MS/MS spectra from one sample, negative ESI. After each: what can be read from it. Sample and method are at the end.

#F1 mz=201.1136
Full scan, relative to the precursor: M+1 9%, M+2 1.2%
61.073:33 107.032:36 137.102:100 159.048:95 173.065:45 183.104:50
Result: Ion formula probably C10H17O4-. A better scan would help confirm this. Much of the strong signal is not assigned to this ion. Observed at 6.3 min. CE 15.

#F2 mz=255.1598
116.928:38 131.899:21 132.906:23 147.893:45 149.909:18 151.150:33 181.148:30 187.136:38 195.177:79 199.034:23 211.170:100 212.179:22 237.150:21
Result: Ion formula probably C14H23O4-. Much of the strong signal is not assigned to this ion. The spectrum may be mixed. Observed at 7.7 min. CE 15.

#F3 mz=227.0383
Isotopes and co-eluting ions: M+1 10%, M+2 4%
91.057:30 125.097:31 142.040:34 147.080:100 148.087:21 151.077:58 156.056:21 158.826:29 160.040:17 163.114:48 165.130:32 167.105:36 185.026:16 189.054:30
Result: Neutral losses: SO3 to 147.080. Observed at 6.5 min. CE 15.

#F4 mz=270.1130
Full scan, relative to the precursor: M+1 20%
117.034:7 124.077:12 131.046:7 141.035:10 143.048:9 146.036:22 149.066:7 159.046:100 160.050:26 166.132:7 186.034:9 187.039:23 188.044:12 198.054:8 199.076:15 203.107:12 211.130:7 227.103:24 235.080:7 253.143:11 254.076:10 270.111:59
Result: Tentative formulas, best first: C16H16NO3-, score 0.93. Top candidate: [M-H]- of C16H17NO3. Under C16H16NO3-: peaks explained: 203.107 C13H15O2-, 199.076 C13H11O2-, 187.039 C11H7O3-, 159.046 C10H7O2-, 124.077 C7H10NO-, 117.034 C8H5O-. Observed at 6.8 min. CE 15.

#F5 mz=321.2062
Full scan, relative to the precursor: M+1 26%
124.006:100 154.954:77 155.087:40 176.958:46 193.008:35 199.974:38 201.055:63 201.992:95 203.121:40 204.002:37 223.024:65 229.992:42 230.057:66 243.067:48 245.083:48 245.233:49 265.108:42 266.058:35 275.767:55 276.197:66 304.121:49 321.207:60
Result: Not annotated. Observed at 4.5 min. CE 15.

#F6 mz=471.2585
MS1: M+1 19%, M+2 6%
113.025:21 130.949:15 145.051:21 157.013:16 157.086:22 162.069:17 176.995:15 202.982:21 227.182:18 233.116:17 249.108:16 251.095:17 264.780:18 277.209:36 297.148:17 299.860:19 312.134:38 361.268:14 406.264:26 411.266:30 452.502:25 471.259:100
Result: Ion formula probably C24H39O9-. This ion alone may not settle the call. Observed at 7.5 min. CE 15.

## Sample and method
Instrument: Waters SYNAPT G2-S
